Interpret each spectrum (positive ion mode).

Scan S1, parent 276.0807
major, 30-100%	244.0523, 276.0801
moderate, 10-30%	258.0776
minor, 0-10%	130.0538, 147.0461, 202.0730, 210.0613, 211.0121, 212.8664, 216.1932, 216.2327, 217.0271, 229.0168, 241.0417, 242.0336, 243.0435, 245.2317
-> Likely Collismycin A, COc1cc(-c2ccccn2)nc(C=NO)c1SC (C13H13N3O2S, [M+H]+). Estimated probability 0.81. Observed at 18.0 min.
Structure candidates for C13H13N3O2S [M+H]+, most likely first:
- Collismycin A, COc1cc(-c2ccccn2)nc(C=NO)c1SC, p=0.81
- other, p=0.19
Fragment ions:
- 241.0417: C13H9N2OS+ (loss of H2O + NH3)
- 244.0523: C12H10N3OS+ (loss of CH4O)
- 276.0801: precursor

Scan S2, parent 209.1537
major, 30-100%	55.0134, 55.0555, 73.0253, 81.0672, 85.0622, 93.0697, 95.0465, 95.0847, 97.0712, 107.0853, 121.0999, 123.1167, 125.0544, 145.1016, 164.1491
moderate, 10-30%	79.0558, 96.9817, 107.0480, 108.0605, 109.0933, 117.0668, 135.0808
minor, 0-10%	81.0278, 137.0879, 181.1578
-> Tentative composition C13H21O2+. Estimated probability 0.84. Observed at 18.0 min.
Fragment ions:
- 55.0555: C4H7+ (loss of C9H14O2)
- 79.0558: C6H7+ (loss of C7H14O2)
- 93.0697: C7H9+ (loss of C6H12O2)
- 95.0847: C7H11+ (loss of C6H10O2)
- 107.0480: C7H7O+ (loss of C6H14O)
- 107.0853: C8H11+ (loss of C5H10O2)
- 121.0999: C9H13+ (loss of C4H8O2)
- 123.1167: C9H15+ (loss of C4H6O2)
- 135.0808: C9H11O+ (loss of C4H10O)
- 145.1016: C11H13+ (loss of C2H8O2)
- 181.1578: C12H21O+ (loss of CO)

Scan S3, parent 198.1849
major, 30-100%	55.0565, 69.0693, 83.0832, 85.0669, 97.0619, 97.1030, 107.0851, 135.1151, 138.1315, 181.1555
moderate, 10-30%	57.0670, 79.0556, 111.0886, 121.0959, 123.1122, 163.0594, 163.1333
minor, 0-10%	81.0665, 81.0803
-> The ion is C12H24NO+. Much of the strong signal is not assigned to this ion. Observed at 18.1 min.

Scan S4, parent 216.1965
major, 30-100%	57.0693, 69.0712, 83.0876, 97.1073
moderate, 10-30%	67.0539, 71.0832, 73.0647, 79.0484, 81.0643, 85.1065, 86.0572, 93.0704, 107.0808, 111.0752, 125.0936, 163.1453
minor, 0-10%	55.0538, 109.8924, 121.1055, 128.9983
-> The ion is C12H26NO2+. This scan alone may not settle the call. Much of the strong signal is not assigned to this ion. Observed at 18.1 min.

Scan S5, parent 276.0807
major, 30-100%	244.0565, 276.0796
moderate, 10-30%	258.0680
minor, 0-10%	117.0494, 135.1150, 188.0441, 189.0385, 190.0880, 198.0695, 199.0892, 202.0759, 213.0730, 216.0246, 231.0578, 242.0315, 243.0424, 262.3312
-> The ion is C13H14N3O2S+. This scan alone may not settle the call. Much of the strong signal is not assigned to this ion. Observed at 18.2 min.

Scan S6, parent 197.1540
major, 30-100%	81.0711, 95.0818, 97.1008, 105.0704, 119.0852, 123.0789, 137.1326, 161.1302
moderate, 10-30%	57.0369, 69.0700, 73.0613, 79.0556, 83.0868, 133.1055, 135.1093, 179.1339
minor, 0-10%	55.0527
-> The ion is C12H21O2+. Estimated probability 0.99. Observed at 18.2 min.
Fragment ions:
- 55.0527: C4H7+ (loss of C8H14O2)
- 69.0700: C5H9+ (loss of C7H12O2)
- 79.0556: C6H7+ (loss of C6H14O2)
- 81.0711: C6H9+ (loss of C6H12O2)
- 83.0868: C6H11+ (loss of C6H10O2)
- 97.1008: C7H13+ (loss of C5H8O2)
- 105.0704: C8H9+ (loss of C4H12O2)
- 119.0852: C9H11+ (loss of C3H10O2)
- 123.0789: C8H11O+ (loss of C4H10O)
- 137.1326: C10H17+ (loss of C2H4O2)

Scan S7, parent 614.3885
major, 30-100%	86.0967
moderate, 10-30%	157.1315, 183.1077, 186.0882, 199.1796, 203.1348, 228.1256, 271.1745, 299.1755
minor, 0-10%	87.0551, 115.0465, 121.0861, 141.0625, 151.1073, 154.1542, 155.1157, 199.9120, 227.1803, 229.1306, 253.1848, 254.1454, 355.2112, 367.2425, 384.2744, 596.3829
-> Small ions: 87.0551 C3H7N2O+, 86.0967 C5H12N+. Often a marker: 86.0967 (leucine or isoleucine immonium); isomers are possible. Observed at 18.2 min.

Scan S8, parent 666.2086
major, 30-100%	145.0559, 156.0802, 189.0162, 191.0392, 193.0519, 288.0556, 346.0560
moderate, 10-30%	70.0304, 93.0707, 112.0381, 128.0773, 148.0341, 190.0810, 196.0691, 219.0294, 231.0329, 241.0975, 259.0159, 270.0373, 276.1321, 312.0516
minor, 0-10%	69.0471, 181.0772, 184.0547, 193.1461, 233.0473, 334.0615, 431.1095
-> Small ions: 93.0707 C7H9+, 70.0304 C3H4NO+. Observed at 18.3 min.

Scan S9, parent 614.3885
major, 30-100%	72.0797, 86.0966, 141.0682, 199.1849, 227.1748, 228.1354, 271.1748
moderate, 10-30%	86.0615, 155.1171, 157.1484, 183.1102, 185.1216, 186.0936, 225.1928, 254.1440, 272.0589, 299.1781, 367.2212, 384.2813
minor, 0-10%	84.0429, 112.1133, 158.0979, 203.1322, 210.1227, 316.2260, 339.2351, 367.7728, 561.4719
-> Small ions: 112.1133 C7H14N+, 86.0966 C5H12N+, 86.0615 C4H8NO+, 72.0797 C4H10N+. Often a marker: 86.0966 (leucine or isoleucine immonium); isomers are possible. Observed at 18.3 min.

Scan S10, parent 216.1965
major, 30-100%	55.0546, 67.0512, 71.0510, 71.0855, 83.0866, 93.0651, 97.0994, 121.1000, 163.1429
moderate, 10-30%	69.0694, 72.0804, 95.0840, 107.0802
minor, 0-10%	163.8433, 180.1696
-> Ion C12H26NO2+, likely [M+H]+ of C12H25NO2; structure open. Estimated probability 0.87. Observed at 18.4 min.
Structure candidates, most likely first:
- gamma-Dodecalactone, CCCCCCCCC1CCC(=O)O1 as [M+NH4]+, p=0.16
- 3-hydroxydodecanamide, CCCCCCCCCC(O)CC(N)=O as [M+H]+, p=0.06
- 12-Aminododecanoic acid, NCCCCCCCCCCCC(=O)O as [M+H]+, p=0.04
- other, p=0.74
Fragment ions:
- 55.0546: C4H7+ (loss of C8H19NO2)
- 69.0694: C5H9+ (loss of C7H17NO2)
- 71.0855: C5H11+ (loss of C7H15NO2)
- 72.0804: C4H10N+ (loss of C8H16O2)
- 83.0866: C6H11+ (loss of C6H15NO2)
- 95.0840: C7H11+ (loss of C5H15NO2)
- 97.0994: C7H13+ (loss of C5H13NO2)
- 121.1000: C9H13+ (loss of C3H13NO2)

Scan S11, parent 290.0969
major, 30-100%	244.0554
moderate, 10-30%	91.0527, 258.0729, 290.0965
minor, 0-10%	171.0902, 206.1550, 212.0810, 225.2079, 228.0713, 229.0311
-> Precursor loses C2H6O to 244.0554. Ranked ion formulas (unconfirmed): C13H21ClNO2S+ (88% of fragment height). Observed at 18.4 min.

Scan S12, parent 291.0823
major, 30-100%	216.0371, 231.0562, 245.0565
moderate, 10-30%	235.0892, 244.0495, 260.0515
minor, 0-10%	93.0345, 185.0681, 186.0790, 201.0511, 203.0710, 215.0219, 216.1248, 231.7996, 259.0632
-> Tentative composition C14H15N2O3S+. This scan alone may not settle the call. Estimated probability 0.74. Observed at 18.5 min.
Fragment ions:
- 93.0345: C6H5O+ (loss of C8H10N2O2S)
- 231.0562: C12H11N2OS+ (loss of C2H4O2)
- 235.0892: C12H15N2OS+ (loss of C2O2)

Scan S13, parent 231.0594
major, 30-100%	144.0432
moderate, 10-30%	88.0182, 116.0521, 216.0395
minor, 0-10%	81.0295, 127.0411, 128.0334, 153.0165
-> [M+H]+ of C12H10N2OS; best candidate, uncertain: 3-(4,5-dihydro-1,3-thiazole-2-carbonyl)-1H-indole, O=C(C1=NCCS1)c1c[nH]c2ccccc12. Likely class: Indoles and derivatives. Estimated probability 0.53. Observed at 18.5 min.
Structure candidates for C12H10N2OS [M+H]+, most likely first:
- 3-(4,5-dihydro-1,3-thiazole-2-carbonyl)-1H-indole, O=C(C1=NCCS1)c1c[nH]c2ccccc12, p=0.53
- other, p=0.47
Fragment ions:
- 144.0432: C9H6NO+ (loss of C3H5NS)

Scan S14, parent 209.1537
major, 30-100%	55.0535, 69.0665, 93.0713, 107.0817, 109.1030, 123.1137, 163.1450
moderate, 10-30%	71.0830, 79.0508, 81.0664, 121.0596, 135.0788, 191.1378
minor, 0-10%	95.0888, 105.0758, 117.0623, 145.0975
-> The ion is C13H21O2+. Much of the strong signal is not assigned to this ion. Observed at 18.6 min.

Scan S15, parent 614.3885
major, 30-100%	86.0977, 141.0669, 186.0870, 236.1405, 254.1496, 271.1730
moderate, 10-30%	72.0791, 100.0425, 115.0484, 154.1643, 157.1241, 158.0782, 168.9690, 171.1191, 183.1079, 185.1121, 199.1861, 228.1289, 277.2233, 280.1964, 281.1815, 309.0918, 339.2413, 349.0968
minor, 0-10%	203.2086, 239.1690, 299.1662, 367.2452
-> Small ions: 115.0484 C4H7N2O2+, 86.0977 C5H12N+, 72.0791 C4H10N+. Often a marker: 86.0977 (leucine or isoleucine immonium); isomers are possible. Observed at 18.7 min.

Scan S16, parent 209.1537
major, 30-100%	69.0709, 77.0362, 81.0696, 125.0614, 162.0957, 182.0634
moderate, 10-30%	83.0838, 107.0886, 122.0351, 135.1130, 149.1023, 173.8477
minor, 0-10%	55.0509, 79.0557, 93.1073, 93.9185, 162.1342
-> The ion is C13H21O2+. This scan alone may not settle the call. Observed at 18.7 min.

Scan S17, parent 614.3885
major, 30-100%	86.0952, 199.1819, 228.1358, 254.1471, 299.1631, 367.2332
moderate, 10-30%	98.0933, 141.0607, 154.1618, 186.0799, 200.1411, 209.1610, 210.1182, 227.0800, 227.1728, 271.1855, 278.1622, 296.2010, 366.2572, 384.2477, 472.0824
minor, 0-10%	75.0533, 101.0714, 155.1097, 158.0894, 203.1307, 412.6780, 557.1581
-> Small ions: 101.0714 C4H9N2O+, 86.0952 C5H12N+, 75.0533 C2H7N2O+. Often a marker: 86.0952 (leucine or isoleucine immonium); isomers are possible. Observed at 18.7 min.

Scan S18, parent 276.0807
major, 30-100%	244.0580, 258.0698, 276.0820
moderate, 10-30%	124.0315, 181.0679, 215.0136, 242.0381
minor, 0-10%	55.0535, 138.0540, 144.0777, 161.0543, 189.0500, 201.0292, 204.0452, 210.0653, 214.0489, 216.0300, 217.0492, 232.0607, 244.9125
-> Tentative composition C13H14N3O2S+. Estimated probability 0.81. Observed at 18.8 min.
Fragment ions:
- 55.0535: C4H7+
- 138.0540: C7H8NO2+ (loss of C6H6N2S)
- 144.0777: C5H10N3O2+ (loss of C8H4S)
- 181.0679: C10H13OS+ (loss of C3HN3O)
- 189.0500: C10H9N2S+ (loss of C3H5NO2)
- 204.0452: C11H10NOS+ (loss of C2H4N2O)
- 210.0653: C12H8N3O+ (loss of CH6OS)
- 242.0381: C12H8N3OS+ (loss of CH6O)
- 258.0698: C13H12N3OS+ (loss of H2O)
- 276.0820: precursor

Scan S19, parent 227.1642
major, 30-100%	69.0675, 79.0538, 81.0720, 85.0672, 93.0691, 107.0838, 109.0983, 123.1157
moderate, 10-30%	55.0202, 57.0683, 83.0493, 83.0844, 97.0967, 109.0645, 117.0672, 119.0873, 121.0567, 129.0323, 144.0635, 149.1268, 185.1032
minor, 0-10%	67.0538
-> The ion is C13H23O3+. Much of the strong signal is not assigned to this ion. Observed at 18.9 min.

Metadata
Organism or sample type: Nocardia sp.
Mass spectrometer: 6530A Q-TOF LC/MS
Study design: Extracts of environmental Streptomyces and Nocardia actinobacterial isolates from Mexico were profiled by LC-MS/MS for natural products discovery. The design is a survey of isolates without treatment groups.
Strain: CC227C
Latitude and longitude as deposited: 26.59 N, 102.03 W
Title: Mexican Actinobacterial Isolates
Keywords: Streptomyces, Nocardia, Natural products
